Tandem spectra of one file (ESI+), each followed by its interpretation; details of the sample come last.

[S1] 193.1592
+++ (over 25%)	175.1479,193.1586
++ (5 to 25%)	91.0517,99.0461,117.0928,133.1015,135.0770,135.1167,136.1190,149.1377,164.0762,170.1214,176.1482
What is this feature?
Losses from the precursor: H2O to 175.1479. Likely formula C13H20O ([M+H]+, ion C13H21O+). Observed at 3.9 min.
Possible structures for C13H20O [M+H]+ (probability): Edulan II, CC1CC=C2C(C)(C)CC=CC2(C)O1 38%; 2,5,5,8a-tetramethyl-3,8-dihydro-2H-chromene, CC1CC=C2C(C)(C)C=CCC2(C)O1 6%; 7-methylidene-4-propyl-6-oxaspiro[4.5]dec-8-ene, C=C1C=CCC2(CCCC2CCC)O1 5%; none of these 51%

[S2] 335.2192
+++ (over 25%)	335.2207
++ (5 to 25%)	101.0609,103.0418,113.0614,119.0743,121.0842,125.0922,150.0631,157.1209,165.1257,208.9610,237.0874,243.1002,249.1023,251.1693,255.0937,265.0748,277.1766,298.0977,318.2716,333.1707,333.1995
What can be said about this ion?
Best ion formula, uncertain: C20H31O4+. A better scan would help confirm this. Observed at 3.9 min.

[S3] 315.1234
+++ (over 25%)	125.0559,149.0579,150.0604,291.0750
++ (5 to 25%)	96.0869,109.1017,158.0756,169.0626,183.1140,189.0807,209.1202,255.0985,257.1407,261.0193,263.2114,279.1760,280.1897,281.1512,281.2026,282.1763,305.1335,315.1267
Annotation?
Best ion formula, uncertain: C18H19O5+. A better scan would help confirm this. Much of the strong signal is not assigned to this ion. Observed at 3.9 min.

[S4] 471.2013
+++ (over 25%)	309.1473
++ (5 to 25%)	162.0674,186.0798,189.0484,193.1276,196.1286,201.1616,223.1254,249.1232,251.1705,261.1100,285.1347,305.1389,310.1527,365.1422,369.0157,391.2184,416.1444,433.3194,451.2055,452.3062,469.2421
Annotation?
Losses from the precursor: C6H10O5 to 309.1473. Best ion formula, uncertain: C26H31O8+. Observed at 4.0 min.

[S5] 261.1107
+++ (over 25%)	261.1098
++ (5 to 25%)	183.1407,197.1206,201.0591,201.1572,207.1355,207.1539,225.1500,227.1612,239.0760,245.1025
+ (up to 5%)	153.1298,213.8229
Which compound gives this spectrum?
Best ion formula, uncertain: C15H17O4+. A better scan would help confirm this. Observed at 4.0 min.

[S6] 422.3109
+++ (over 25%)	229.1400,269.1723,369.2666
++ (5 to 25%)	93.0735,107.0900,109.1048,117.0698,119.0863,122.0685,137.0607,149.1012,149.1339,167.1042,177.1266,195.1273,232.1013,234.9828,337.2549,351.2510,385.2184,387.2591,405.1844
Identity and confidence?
Fragments with one fitting formula: 137.0607 C8H9O2+, 119.0863 C9H11+, 117.0698 C9H9+. Observed at 4.0 min.

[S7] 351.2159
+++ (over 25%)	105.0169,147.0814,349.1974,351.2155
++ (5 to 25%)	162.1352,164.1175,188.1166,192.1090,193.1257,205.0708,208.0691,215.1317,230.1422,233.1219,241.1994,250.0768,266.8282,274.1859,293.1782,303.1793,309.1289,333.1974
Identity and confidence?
Best ion formula, uncertain: C20H31O5+. Much of the strong signal is not assigned to this ion. Observed at 4.0 min.

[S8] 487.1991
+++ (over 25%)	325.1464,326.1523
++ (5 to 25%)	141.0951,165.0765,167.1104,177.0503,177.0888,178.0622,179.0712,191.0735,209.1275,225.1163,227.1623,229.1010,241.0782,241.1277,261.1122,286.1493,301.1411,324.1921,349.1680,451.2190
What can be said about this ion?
Losses from the precursor: C6H10O5 to 325.1464. Observed at 4.0 min.

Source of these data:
Instrument: maXis
Run type: blank
Title: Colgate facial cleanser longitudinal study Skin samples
